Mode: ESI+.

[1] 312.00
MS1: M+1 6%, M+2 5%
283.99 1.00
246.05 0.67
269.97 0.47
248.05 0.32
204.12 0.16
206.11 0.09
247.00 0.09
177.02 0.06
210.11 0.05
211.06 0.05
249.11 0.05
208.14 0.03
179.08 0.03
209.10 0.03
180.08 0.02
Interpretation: Reads as inorganic or metal-containing ion. This scan alone may not settle the call. RT 5.6 min. CE 35.

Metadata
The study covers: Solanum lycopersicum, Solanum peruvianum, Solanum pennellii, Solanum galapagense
Acquired on: LTQ-FT (Thermo Fisher Scientific)
Run details: cultivar: LA1408; tissue: fruit; organism: Solanum galapagense
Title: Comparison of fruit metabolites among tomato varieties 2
